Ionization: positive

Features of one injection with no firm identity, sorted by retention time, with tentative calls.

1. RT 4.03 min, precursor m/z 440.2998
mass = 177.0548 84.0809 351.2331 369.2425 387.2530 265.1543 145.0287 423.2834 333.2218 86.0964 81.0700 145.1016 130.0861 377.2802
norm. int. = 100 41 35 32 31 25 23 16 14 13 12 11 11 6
assignment = [C10H9O3+] - [C24H31O2+ loss of H11NO4] [C24H33O3+ loss of H9NO3] [C24H35O4+ loss of 2 H2O + NH3] - [C9H5O2+] - - - [C6H9+] [C11H13+] - -
ID: Ion formula probably C24H42NO6+.

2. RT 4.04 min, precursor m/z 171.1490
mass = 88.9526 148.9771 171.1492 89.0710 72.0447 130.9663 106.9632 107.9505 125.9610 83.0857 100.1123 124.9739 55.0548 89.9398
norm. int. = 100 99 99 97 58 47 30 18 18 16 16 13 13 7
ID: Ion C9H19N2O+, likely [M+H]+ of C9H18N2O; structure open. Some main peaks are unassigned, so the spectrum may be mixed.

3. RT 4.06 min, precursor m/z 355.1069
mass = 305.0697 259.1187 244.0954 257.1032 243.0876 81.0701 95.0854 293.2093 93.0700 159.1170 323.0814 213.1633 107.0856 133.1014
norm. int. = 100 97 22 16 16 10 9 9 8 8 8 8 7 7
assignment = [C13H13N4O3S+ loss of CH6O2] [C13H15N4O2+ loss of CH4O3S] [C12H12N4O2+•] [C13H13N4O2+ loss of CH6O3S] [C12H11N4O2+ loss of C2H8O3S] [C6H9+] [C7H11+] - [C7H9+] [C12H15+ loss of C2H4N4O5S] [C13H15N4O4S+ loss of CH4O] - [C8H11+] [C10H13+]
ID: Ion C14H19N4O5S+, likely [M+H]+ of C14H18N4O5S; structure open.

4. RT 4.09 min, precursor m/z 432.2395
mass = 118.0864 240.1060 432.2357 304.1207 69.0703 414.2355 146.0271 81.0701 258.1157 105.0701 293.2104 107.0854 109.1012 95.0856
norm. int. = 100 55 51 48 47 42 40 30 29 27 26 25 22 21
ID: Ranked ion formulas (unconfirmed): C21H38NO6S+ (score 0.21, explains 94%). Small ions: 118.0864 C5H12NO2+, 109.1012 C8H13+, 107.0854 C8H11+, 105.0701 C8H9+, 95.0856 C7H11+, 81.0701 C6H9+, 69.0703 C5H9+.

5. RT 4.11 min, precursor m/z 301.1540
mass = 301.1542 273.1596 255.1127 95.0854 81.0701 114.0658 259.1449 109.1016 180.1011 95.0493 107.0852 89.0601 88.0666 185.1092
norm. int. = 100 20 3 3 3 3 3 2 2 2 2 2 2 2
assignment = [precursor] [C16H21N2O2+ loss of CO] [C15H15N2O2+ loss of C2H6O] [C7H11+] [C6H9+] - [C15H19N2O2+ loss of C2H2O] [C8H13+ loss of C9H8N2O3] [C10H14NO2+ loss of C7H7NO] [C6H7O+] [C8H11+ loss of C9H10N2O3] - - -
ID: Ion formula probably C17H21N2O3+.

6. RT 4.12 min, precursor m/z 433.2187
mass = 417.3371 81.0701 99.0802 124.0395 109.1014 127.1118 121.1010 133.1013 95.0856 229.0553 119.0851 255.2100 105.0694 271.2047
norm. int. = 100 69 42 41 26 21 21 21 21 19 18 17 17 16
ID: Small ions: 133.1013 C10H13+, 124.0395 C6H6NO2+, 121.1010 C9H13+, 119.0851 C9H11+, 109.1014 C8H13+, 105.0694 C8H9+, 95.0856 C7H11+, 81.0701 C6H9+.

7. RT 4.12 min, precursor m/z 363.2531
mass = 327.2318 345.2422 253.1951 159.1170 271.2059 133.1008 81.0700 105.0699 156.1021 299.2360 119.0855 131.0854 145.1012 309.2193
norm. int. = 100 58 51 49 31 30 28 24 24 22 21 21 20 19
assignment = [C22H31O2+ loss of 2 H2O] [C22H33O3+ loss of H2O] [C19H25+ loss of C3H10O4] [C12H15+] [C19H27O+ loss of C3H8O3] [C10H13+] [C6H9+] [C8H9+] - [C21H31O+ loss of CH2O2 + H2O] [C9H11+] [C10H11+] [C11H13+] -
ID: Ion C22H35O4+, likely [M+H]+ of C22H34O4; structure open. Class: Steroids and steroid derivatives.
Candidates, with the chance of each: Dinorhyocholic acid, CC(C(=O)O)C1CCC2C3C(O)C(O)C4CC(O)CCC4(C)C3CCC12C as [M+H-H2O]+: 0.12; CC1C(=O)OC2CC3C4CCC5CC(O)C(O)CC5(C)C4CCC3(C)C21 as [M+H]+: 0.09; CC(C(=O)O)C1CCC2C3CCC4CC(O)CCC4(C)C3C(=O)CC12C as [M+H]+: 0.08; Dinoravicholic acid, CC(C(=O)O)C1C(O)CC2C3C(O)CC4CC(O)CCC4(C)C3CCC21C as [M+H-H2O]+: 0.07; not listed: 0.64

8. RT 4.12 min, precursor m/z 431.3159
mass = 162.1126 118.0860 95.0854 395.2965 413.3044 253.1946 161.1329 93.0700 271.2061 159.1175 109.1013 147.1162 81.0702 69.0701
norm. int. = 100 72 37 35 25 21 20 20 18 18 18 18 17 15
assignment = - - [C7H11+] [C27H39O2+ loss of 2 H2O] [C27H41O3+ loss of H2O] [C19H25+ loss of C8H18O4] [C12H17+] [C7H9+] [C19H27O+ loss of C8H16O3] [C12H15+] [C8H13+] [C11H15+] [C6H9+] [C5H9+]
ID: The ion is C27H43O4+.

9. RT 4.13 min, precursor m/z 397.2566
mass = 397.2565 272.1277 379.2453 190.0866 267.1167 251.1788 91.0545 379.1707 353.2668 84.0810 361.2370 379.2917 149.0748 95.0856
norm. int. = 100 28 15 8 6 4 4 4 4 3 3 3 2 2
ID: Neutral losses: H2O to 379.2453, 2 H2O to 361.2370, CO2 to 353.2668. Small ions: 95.0856 C7H11+, 91.0545 C7H7+, 84.0810 C5H10N+.

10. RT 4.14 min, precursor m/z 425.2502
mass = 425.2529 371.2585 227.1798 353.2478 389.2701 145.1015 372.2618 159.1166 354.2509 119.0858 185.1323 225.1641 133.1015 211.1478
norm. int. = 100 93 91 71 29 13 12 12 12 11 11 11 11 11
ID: Small ions: 159.1166 C12H15+, 145.1015 C11H13+, 133.1015 C10H13+, 119.0858 C9H11+.

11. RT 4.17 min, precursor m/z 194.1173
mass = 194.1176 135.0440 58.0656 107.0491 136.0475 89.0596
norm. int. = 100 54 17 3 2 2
assignment = [precursor] [C8H7O2+ loss of C3H9N] [C3H8N+ loss of C8H8O2] [C7H7O+ loss of C4H9NO] - -
ID: [M]+ of C11H16NO2; best candidate, uncertain: (4-carboxyphenyl)methyl-trimethylazanium, C[N+](C)(C)Cc1ccc(C(=O)O)cc1.
Candidates for C11H16NO2 [M]+, with the chance of each: (4-carboxyphenyl)methyl-trimethylazanium, C[N+](C)(C)Cc1ccc(C(=O)O)cc1: 0.58; (3-carboxyphenyl)methyl-trimethylazanium, C[N+](C)(C)Cc1cccc(C(=O)O)c1: 0.06; not listed: 0.36

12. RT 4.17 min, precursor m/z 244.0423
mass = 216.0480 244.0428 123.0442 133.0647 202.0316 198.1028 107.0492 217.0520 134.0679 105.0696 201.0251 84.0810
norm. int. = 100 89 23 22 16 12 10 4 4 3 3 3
assignment = [C12H10NOS+ loss of CO] [precursor] [C7H7O2+ loss of C6H3NS] - [C11H8NOS+ loss of C2H2O] - [C7H7O+ loss of C6H3NOS] - - - - -
ID: Ion formula probably C13H10NO2S+.

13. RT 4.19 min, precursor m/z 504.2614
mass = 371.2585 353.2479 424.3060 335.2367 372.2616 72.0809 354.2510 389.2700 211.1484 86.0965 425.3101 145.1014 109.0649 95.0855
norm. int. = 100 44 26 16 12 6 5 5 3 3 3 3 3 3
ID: Ion formula probably C24H42NO8S+.

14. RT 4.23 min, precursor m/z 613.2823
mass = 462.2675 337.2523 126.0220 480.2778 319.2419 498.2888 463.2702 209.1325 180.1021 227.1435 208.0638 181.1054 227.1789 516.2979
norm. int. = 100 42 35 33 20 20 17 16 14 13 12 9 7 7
assignment = - - [C2H8NO3S+] - - - - - [C10H14NO2+] [C16H19O+] [C7H14NO4S+] [C11H17S+] [C17H23+] [C26H46NO7S+ loss of H3NO3S]
ID: [M+NH4]+ of C26H45NO10S2; a weak lead is 3-Sulfocholyltaurine, CC(CCC(=O)NCCS(=O)(=O)O)C1CCC2C3C(O)CC4CC(OS(=O)(=O)O)CCC4(C)C3CC(O)C12C or something close to it. Class: Steroids and steroid derivatives.
Candidates for C26H45NO10S2 [M+NH4]+, with the chance of each: 3-Sulfocholyltaurine, CC(CCC(=O)NCCS(=O)(=O)O)C1CCC2C3C(O)CC4CC(OS(=O)(=O)O)CCC4(C)C3CC(O)C12C: 0.28; CC(CCC(=O)NCCS(=O)(=O)O)C1CCC2C3C(OS(=O)(=O)O)CC4CC(O)CCC4(C)C3CC(O)C12C: 0.14; CC(CCC(=O)NCCS(=O)(=O)O)C1CCC2C3C(O)CC4CC(O)CCC4(C)C3CC(OS(=O)(=O)O)C12C (in silico): 0.03; not listed: 0.55

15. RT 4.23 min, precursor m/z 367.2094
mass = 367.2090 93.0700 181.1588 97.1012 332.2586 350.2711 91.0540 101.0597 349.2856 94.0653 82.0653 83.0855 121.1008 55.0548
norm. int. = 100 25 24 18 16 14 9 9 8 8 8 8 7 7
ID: Small ions: 121.1008 C9H13+, 97.1012 C7H13+, 94.0653 C6H8N+, 93.0700 C7H9+, 91.0540 C7H7+, 83.0855 C6H11+, 82.0653 C5H8N+, 55.0548 C4H7+.

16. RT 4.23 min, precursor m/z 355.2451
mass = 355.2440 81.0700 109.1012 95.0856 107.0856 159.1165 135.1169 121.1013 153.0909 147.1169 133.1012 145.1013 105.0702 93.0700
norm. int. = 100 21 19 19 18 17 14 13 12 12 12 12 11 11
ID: Small ions: 159.1165 C12H15+, 147.1169 C11H15+, 145.1013 C11H13+, 135.1169 C10H15+, 133.1012 C10H13+, 121.1013 C9H13+, 109.1012 C8H13+, 107.0856 C8H11+, 105.0702 C8H9+, 95.0856 C7H11+, 93.0700 C7H9+, 81.0700 C6H9+.

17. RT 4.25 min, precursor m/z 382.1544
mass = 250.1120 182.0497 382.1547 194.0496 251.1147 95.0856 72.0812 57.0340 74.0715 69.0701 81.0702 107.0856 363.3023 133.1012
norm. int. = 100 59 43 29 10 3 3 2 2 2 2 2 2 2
assignment = [C11H16N5S+ from *n1cnc2c(NCC=C(C)C)nc(SC)nc21] [C6H8N5S+] [precursor] [C7H8N5S+ loss of C9H16O4] - - - - - - - - - -
ID: [M+H]+ of C16H23N5O4S, probably CSc1nc(NCC=C(C)C)c2ncn(C3OC(CO)C(O)C3O)c2n1. Class: Purine nucleosides.
Candidates for C16H23N5O4S [M+H]+, with the chance of each: CSc1nc(NCC=C(C)C)c2ncn(C3OC(CO)C(O)C3O)c2n1: 0.74; not listed: 0.26

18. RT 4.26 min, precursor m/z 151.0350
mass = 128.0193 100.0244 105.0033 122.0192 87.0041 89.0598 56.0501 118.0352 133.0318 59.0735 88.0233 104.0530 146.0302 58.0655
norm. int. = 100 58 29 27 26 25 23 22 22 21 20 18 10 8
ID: Unassigned.

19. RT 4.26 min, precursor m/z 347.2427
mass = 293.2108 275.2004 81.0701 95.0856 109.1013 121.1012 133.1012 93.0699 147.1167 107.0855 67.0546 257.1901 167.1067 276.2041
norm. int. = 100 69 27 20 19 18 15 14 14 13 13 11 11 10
assignment = [C18H29O3+ loss of 3 H2O] [C18H27O2+ loss of H8O4] [C6H9+] [C7H11+] [C8H13+] [C9H13+] [C10H13+] [C7H9+] [C11H15+] [C8H11+] [C5H7+] [C18H25O+ loss of H10O5] [C10H15O2+ loss of C8H20O4] -
ID: Ion C18H35O6+, likely [M+H]+ of C18H34O6; structure open. Class: Fatty Acyls.
Candidates for C18H34O6 [M+H]+, with the chance of each: Phloionic acid, O=C(O)CCCCCCCC(O)C(O)CCCCCCCC(=O)O: 0.30; not listed: 0.70

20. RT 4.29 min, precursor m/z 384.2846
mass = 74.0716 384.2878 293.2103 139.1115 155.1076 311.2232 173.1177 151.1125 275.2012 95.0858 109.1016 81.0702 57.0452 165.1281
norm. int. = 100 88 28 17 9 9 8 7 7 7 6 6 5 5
assignment = - [precursor] - [C9H15O+] [C9H15O2+] [C18H31O4+ loss of C2H7N3] [C9H17O3+] [C10H15O+] [C18H27O2+ loss of C2H11N3O2] [C7H11+] [C8H13+] [C6H9+] [C2H5N2+] [C11H17O+]
ID: Ion formula probably C20H38N3O4+.

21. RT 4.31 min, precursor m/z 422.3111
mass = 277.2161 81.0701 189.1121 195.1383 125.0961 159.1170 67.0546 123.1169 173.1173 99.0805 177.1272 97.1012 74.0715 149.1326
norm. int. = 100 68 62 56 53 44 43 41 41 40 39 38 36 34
assignment = [C18H29O2+ loss of C3H15NO5] [C6H9+] [C9H17O4+] [C12H19O2+] [C8H13O+] [C12H15+] [C5H7+] [C9H15+] [C9H17O3+] [C6H11O+] [C12H17O+] [C7H13+] - [C11H17+]
ID: Probably MG 18:1;O3, C21H40O7, as [M+NH4]+.

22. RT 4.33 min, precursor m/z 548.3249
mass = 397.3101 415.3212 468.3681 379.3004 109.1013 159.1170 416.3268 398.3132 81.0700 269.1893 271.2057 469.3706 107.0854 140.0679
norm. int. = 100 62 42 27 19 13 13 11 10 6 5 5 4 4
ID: Ion formula probably C27H50NO8S+.

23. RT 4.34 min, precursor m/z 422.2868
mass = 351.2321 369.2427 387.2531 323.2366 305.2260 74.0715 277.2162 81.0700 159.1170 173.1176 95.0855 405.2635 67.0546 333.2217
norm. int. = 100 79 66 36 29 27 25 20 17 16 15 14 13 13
assignment = [C24H31O2+ loss of H9NO3] [C24H33O3+ loss of 2 H2O + NH3] [C24H35O4+ loss of H2O + NH3] [C23H31O+ loss of CH9NO4] [C23H29+ loss of CH11NO5] - [C18H29O2+ loss of C6H11NO3] [C6H9+] [C12H15+] [C9H17O3+] [C7H11+] [C24H37O5+ loss of NH3] [C5H7+] [C24H29O+ loss of H11NO4]
ID: [M+NH4]+ of C24H36O5; a weak lead is 3a-7,12-diketo-cholanic-acid, CC(CCC(=O)O)C1CCC2C3C(=O)CC4CC(O)CCC4(C)C3CC(=O)C12C or something close to it. Class: Steroids and steroid derivatives.
Candidates for C24H36O5 [M+NH4]+, with the chance of each: 3a-7,12-diketo-cholanic-acid, CC(CCC(=O)O)C1CCC2C3C(=O)CC4CC(O)CCC4(C)C3CC(=O)C12C: 0.31; 3alpha-Hydroxy-1,7-dioxo-5beta-cholan-24-oic Acid, CC(CCC(=O)O)C1CCC2C3C(=O)CC4CC(O)CC(=O)C4(C)C3CCC12C: 0.05; CC(CCC(=O)O)C1CCC2C3CC(=O)C4CC(=O)CCC4(C)C3CC(O)C12C: 0.03; not listed: 0.61

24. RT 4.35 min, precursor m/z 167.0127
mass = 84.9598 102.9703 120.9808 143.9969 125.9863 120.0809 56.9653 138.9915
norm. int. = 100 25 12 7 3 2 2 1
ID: Likely inorganic or metal-containing ion.

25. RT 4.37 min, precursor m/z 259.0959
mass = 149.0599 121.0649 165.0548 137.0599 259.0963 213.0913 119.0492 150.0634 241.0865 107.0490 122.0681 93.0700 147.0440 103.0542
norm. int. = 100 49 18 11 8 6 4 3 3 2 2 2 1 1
assignment = [C9H9O2+ loss of C6H6O2] [C8H9O+ loss of C7H6O3] [C9H9O3+ loss of C6H6O] [C8H9O2+ loss of C7H6O2] [precursor] [C14H13O2+ loss of CH2O2] - - - - - - - -
ID: [M+H]+ of C15H14O4; best candidate, uncertain: O-Desmethylangolensin, CC(C(=O)c1ccc(O)cc1O)c1ccc(O)cc1. Class: Stilbenes.
Candidates for C15H14O4 [M+H]+, with the chance of each: O-Desmethylangolensin, CC(C(=O)c1ccc(O)cc1O)c1ccc(O)cc1: 0.54; not listed: 0.46

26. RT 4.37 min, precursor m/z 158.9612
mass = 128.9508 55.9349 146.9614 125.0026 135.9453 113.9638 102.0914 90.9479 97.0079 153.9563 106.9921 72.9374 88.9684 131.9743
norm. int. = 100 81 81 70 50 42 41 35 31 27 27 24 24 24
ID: Likely inorganic or metal-containing ion.

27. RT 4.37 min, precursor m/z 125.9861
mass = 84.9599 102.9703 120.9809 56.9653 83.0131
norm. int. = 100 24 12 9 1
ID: Reads as calcium adduct ion (CaC3H4NO2+).

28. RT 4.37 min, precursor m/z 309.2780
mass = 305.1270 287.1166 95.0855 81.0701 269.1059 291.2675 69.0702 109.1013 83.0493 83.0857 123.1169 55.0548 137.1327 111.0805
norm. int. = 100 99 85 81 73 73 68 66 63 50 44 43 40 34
assignment = - - [C7H11+] [C6H9+] - [C20H35O+ loss of H2O] [C5H9+] [C8H13+] [C5H7O+] [C6H11+] [C9H15+ loss of C11H22O2] [C4H7+] [C10H17+ loss of C10H20O2] [C7H11O+ loss of C13H26O]
ID: The ion is C20H37O2+.

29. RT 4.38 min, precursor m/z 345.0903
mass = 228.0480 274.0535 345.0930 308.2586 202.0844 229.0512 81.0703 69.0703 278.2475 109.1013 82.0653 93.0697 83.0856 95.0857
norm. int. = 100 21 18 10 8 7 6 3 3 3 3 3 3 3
assignment = [C13H10NOS+ loss of C4H7NO3] [C14H12NO3S+ loss of C3H5NO] [precursor] - - - [C6H9+] - - - - - - -
ID: Ion C17H17N2O4S+, likely [M+H]+ of C17H16N2O4S; structure open. This scan alone may not settle the call.
